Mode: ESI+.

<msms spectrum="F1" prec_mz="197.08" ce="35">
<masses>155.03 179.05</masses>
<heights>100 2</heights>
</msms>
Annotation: Best ion formula, uncertain: C10H13O4+. This scan alone may not settle the call. Retention time: 24.1 min.

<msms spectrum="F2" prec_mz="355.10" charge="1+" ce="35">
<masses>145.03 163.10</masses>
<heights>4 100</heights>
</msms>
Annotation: The ion is C16H19O9+. This scan alone may not settle the call. Retention time: 17.7 min.

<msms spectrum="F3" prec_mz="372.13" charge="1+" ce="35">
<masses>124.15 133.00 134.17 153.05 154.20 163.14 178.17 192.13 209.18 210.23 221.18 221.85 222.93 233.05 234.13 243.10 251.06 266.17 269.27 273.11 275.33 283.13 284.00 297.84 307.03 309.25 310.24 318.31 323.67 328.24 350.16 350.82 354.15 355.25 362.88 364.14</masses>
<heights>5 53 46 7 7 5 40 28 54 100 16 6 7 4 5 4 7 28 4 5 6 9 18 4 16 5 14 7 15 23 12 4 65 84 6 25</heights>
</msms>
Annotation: The ion is C16H22NO9+. Another ion of the same compound would help confirm this. Retention time: 17.9 min.

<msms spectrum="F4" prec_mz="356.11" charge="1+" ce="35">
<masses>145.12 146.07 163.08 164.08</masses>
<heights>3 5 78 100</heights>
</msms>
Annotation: The ion is C16H19O9+. The selected precursor is its M+1 isotope peak. Retention time: 17.8 min.

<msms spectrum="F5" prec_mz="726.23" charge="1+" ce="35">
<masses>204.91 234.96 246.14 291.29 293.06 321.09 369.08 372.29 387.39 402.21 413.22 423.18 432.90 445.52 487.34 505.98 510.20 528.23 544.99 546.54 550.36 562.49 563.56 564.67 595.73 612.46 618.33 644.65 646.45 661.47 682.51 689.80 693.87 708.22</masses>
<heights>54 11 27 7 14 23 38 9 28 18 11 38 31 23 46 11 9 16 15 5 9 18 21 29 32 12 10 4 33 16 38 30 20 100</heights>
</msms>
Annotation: The ion is C32H40NO18+. Another ion of the same compound would help confirm this. Retention time: 17.9 min.

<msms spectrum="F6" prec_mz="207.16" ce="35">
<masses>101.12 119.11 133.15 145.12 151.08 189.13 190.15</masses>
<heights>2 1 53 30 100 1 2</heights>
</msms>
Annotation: Best ion formula, uncertain: C10H23O4+. This scan alone may not settle the call. Retention time: 25.0 min.

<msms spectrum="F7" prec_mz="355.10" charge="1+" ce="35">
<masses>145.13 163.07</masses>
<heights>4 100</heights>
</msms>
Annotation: The ion is C16H19O9+. This scan alone may not settle the call. Retention time: 17.8 min.

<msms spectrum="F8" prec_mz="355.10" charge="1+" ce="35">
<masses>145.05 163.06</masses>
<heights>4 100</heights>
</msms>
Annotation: [M+H]+ of C16H18O9; probably Chlorogenic Acid, O=C(C=Cc1ccc(O)c(O)c1)OC1CC(O)(C(=O)O)CC(O)C1O or a near isomer. This scan alone may not settle the call. Retention time: 17.9 min.
Possible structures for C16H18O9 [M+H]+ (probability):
  Chlorogenic Acid, O=C(C=Cc1ccc(O)c(O)c1)OC1CC(O)(C(=O)O)CC(O)C1O, p=0.43
  Cryptochlorogenic acid, O=C(C=Cc1ccc(O)c(O)c1)OC1C(O)CC(O)(C(=O)O)CC1O, p=0.10
  1-Caffeoylquinic acid, O=C(C=Cc1ccc(O)c(O)c1)OC1(C(=O)O)CC(O)C(O)C(O)C1, p=0.08
  O=C(C=Cc1ccc(O)c(O)c1)OC1CC(O)C(C(=O)O)C(O)C1O, p=0.03
  O=C(C=Cc1ccc(O)c(O)c1)OC(=O)C1(O)CC(O)C(O)C(O)C1, p=0.03
  none of these, p=0.33

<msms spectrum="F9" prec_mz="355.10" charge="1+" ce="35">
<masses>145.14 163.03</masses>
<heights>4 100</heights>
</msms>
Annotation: The ion is C16H19O9+. This scan alone may not settle the call. Retention time: 17.9 min.

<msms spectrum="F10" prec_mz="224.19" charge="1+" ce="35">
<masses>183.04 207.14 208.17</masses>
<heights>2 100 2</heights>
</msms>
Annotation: Best ion formula, uncertain: C10H26NO4+. Another ion of the same compound would help confirm this. Retention time: 25.1 min.

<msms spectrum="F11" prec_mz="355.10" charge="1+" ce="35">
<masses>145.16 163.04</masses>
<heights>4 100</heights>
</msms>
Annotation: The ion is C16H19O9+. This scan alone may not settle the call. Retention time: 17.8 min.

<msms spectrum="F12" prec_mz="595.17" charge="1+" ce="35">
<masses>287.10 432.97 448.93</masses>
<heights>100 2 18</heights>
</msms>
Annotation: The ion is C27H31O15+. This scan alone may not settle the call. Retention time: 21.1 min.

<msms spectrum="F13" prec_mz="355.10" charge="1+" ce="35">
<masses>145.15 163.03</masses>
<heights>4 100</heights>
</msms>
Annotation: The ion is C16H19O9+. This scan alone may not settle the call. Retention time: 17.8 min.

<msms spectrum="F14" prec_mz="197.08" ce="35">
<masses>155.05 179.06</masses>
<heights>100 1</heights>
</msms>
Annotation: Best ion formula, uncertain: C10H13O4+. This scan alone may not settle the call. Retention time: 24.1 min.

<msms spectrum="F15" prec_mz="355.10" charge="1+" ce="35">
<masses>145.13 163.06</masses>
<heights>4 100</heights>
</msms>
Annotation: The ion is C16H19O9+. This scan alone may not settle the call. Retention time: 17.9 min.

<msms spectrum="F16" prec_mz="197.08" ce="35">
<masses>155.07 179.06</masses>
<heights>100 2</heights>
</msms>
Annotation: Best ion formula, uncertain: C10H13O4+. This scan alone may not settle the call. Retention time: 24.1 min.

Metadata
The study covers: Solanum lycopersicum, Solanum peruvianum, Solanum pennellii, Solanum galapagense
Mass spectrometer: LTQ-FT (Thermo Fisher Scientific)
Run details: tissue: fruit; cultivar: LA0372; organism: Solanum peruvianum
Study: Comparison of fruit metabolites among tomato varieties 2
